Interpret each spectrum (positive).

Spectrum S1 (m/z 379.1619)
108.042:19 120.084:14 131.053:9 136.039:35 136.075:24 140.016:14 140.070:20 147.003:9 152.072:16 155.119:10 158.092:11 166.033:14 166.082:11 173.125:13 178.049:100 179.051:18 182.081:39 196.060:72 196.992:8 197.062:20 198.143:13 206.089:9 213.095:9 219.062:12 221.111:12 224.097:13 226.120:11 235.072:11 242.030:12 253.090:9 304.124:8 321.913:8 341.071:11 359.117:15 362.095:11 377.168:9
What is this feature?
By mass alone: 158.092 C6H12N3O2+. RT 1.5 min.

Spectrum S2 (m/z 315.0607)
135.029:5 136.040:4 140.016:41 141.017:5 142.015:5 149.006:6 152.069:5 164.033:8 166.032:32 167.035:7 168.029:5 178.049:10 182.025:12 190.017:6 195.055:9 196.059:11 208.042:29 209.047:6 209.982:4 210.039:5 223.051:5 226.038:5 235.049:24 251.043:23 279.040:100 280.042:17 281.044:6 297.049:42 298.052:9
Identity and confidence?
Ion C15H11N2O6+, likely [M+H]+ of C15H10N2O6; structure open. A better scan would help confirm this. RT 1.5 min.
Annotated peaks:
168.029: C7H6NO4+ loss of C8H5NO2
178.049: C9H8NO3+ loss of C6H3NO3
195.055: C12H7N2O+ loss of C3H4O5
210.039: C9H8NO5+ loss of C6H3NO
251.043: C11H9NO6+•
297.049: C15H9N2O5+ loss of H2O

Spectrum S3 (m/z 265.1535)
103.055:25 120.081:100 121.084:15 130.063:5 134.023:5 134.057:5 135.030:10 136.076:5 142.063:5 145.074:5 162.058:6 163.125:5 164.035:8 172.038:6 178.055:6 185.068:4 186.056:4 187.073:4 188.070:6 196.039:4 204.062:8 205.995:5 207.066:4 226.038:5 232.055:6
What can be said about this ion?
Tentatively Phenylalanylvaline, CC(C)C(NC(=O)C(N)Cc1ccccc1)C(=O)O or a related isomer (C14H20N2O3, [M+H]+). Likely class: Carboxylic acids and derivatives. RT 1.5 min.
Chance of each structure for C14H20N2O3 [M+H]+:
Phenylalanylvaline, CC(C)C(NC(=O)C(N)Cc1ccccc1)C(=O)O: 0.20
something else: 0.80
Annotated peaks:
103.055: C8H7+ loss of C6H14N2O3
120.081: C8H10N+ loss of C6H11NO3
134.023: C7H4NO2+ loss of C7H17NO
136.076: C8H10NO+ loss of C6H11NO2
188.070: C11H10NO2+ loss of C3H11NO

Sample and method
Organisms in the study include: Homo sapiens, Rattus norvegicus
Mass spectrometer: maXis
Preparation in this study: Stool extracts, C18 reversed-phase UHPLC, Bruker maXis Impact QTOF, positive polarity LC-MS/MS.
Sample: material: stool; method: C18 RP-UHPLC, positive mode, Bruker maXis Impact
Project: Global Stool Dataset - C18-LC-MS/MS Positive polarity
Keywords: Stool
